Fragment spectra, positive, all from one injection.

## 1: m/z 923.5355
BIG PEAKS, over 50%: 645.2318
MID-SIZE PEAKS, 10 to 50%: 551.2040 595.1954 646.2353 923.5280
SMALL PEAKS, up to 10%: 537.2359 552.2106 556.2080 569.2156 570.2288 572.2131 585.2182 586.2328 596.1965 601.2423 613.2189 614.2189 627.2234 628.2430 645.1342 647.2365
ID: Best ion formula, uncertain: C55H72N4NaO7+. This ion alone may not settle the call. tR 6.6 min.

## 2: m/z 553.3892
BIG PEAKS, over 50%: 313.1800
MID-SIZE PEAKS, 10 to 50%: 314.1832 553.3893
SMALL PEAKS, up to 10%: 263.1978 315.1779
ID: C30H58NaO5S+; most likely C30H58O5S as [M+Na]+. No structure assigned. tR 6.6 min.
Candidates for C30H58O5S [M+Na]+, with the chance of each: Didodecyl 3,3'-sulphinylbispropionate, CCCCCCCCCCCCOC(=O)CC[S+]([O-])CCC(=O)OCCCCCCCCCCCC, p=37%; other, p=63%

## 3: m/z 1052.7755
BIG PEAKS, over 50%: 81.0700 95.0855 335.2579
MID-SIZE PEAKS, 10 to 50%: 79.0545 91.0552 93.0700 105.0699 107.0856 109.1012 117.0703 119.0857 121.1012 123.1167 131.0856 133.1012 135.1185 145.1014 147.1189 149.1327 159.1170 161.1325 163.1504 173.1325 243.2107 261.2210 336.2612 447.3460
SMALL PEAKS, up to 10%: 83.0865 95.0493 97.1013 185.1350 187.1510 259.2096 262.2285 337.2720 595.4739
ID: Small ions: 95.0855 C7H11+, 93.0700 C7H9+, 81.0700 C6H9+. tR 6.5 min.

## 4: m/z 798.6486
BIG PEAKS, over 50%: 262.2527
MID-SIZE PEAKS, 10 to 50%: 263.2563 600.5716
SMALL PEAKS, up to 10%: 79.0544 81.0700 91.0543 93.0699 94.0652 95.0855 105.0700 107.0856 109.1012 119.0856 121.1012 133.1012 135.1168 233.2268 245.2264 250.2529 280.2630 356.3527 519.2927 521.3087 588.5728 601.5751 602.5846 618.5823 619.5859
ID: A weak lead: HexCer 40:2;O3, C46H87NO9, [M+H]+. tR 6.5 min.

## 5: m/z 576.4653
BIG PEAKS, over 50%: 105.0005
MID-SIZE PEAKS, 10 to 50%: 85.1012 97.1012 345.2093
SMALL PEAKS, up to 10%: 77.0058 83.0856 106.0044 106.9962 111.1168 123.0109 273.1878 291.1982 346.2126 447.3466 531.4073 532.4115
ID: C32H66NO5S+; most likely C32H62O5S as [M+NH4]+. No structure assigned. Class: Carboxylic acids and derivatives. tR 6.6 min.
Candidates for C32H62O5S [M+NH4]+, with the chance of each: CCCCCCCCCCCCCCOC(=O)CCS(=O)CCC(=O)OCCCCCCCCCCCC (in silico), p=19%; other, p=81%

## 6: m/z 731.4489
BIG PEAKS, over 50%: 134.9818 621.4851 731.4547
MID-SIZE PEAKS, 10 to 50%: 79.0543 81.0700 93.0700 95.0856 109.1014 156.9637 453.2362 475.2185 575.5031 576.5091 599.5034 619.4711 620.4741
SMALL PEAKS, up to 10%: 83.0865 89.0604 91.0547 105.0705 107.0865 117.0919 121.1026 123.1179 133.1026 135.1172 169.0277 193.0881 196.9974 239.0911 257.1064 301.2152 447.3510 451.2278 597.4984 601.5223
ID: Small ions: 109.1014 C8H13+, 95.0856 C7H11+, 81.0700 C6H9+. tR 6.5 min.

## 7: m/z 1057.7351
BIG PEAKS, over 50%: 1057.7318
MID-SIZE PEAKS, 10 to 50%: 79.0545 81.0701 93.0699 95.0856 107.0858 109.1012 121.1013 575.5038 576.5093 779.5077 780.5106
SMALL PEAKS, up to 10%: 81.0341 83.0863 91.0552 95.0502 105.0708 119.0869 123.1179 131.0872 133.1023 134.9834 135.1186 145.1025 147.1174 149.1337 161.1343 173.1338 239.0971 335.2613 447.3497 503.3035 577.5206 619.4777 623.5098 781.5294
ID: Small ions: 95.0856 C7H11+, 93.0699 C7H9+, 81.0701 C6H9+. tR 6.5 min.

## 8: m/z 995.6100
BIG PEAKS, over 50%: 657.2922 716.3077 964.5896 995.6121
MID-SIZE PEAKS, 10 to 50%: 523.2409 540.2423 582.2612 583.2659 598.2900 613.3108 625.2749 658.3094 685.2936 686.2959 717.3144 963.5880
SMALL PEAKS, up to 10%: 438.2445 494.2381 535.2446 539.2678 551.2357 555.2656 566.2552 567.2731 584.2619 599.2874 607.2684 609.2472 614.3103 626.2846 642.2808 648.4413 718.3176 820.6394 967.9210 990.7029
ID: Losses from the precursor: CH4O to 963.5880. tR 6.5 min.

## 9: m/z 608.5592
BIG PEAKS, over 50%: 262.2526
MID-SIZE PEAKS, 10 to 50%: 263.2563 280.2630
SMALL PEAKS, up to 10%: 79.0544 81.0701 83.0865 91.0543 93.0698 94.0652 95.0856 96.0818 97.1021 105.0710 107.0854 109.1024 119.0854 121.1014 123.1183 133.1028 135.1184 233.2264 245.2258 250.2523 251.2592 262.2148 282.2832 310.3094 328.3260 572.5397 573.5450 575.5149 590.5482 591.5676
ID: A weak lead: Cer 38:2;O3, C38H73NO4, [M+H]+. tR 6.5 min.

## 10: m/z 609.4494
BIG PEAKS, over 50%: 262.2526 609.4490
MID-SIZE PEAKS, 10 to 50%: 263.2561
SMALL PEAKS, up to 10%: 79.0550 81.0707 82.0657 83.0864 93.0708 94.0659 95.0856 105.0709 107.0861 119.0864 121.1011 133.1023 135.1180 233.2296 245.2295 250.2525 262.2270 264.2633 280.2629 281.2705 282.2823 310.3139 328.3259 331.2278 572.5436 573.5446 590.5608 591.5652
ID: Best ion formula, uncertain: C37H62NaO5+. This ion alone may not settle the call. Some main peaks are unassigned, so the spectrum may be mixed. tR 6.6 min.

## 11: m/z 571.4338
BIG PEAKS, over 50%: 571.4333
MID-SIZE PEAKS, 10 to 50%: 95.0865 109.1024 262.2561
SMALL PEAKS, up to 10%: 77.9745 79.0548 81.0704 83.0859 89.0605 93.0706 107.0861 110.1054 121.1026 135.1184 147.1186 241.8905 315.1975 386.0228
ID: Small ions: 95.0865 C7H11+, 89.0605 C4H9O2+, 81.0704 C6H9+. tR 6.5 min.

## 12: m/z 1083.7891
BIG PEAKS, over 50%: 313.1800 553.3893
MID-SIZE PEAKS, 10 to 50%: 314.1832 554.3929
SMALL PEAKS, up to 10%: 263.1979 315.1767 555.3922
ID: The ion is C60H116NaO10S2+. This ion alone may not settle the call. Some main peaks are unassigned, so the spectrum may be mixed. tR 6.6 min.

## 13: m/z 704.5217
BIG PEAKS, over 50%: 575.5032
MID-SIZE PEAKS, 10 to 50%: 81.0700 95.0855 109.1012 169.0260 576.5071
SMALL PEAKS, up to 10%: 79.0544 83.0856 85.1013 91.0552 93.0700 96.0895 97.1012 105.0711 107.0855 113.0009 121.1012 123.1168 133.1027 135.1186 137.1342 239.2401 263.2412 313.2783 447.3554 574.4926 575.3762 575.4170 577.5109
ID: Tentatively CCCCCC=CCC=CCCCCCCCC(=O)OC(COC(=O)CCCCCCCCCCCCCCC)COP(=O)(O)OC or a related isomer (C38H71O8P, [M+NH4]+). Class: Glycerophospholipids. tR 6.6 min.
Candidates for C38H71O8P [M+NH4]+, with the chance of each: CCCCCC=CCC=CCCCCCCCC(=O)OC(COC(=O)CCCCCCCCCCCCCCC)COP(=O)(O)OC, p=54%; CCCCCC=CCC=CCCCCCCCC(=O)OCC(COP(=O)(O)OC)OC(=O)CCCCCCCCCCCCCCC (in silico), p=4%; CCCCCC=CCCCCCCCC(=O)OCC(COP(=O)(O)OC)OC(=O)CCCCCCCC=CCCCCCCCCC, p=3%; other, p=39%

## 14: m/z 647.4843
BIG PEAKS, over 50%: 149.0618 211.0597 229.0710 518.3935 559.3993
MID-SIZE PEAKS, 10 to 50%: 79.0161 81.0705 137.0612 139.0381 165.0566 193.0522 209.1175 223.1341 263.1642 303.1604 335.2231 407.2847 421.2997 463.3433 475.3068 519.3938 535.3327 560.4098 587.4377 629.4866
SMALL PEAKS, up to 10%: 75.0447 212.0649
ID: Best ion formula, uncertain: C37H68NaO7+. This scan alone may not settle the call. tR 6.6 min.

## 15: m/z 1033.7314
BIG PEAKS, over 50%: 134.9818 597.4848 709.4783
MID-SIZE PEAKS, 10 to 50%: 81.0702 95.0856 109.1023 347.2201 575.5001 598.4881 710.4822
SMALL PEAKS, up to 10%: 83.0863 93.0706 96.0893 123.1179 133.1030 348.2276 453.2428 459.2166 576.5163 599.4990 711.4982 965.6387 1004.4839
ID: Small ions: 95.0856 C7H11+, 83.0863 C6H11+, 81.0702 C6H9+. tR 6.5 min.

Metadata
Organism or sample type: Zea mays with Bacillus subtilis
MS platform: Q-Exactive
Preparation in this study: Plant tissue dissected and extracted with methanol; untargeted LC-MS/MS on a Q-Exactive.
Run details: extract: methanol; material: corn plant tissue; treatment: Bacillus subtilis inoculation
Title: Corn-Bacillus Interaction V
Keywords: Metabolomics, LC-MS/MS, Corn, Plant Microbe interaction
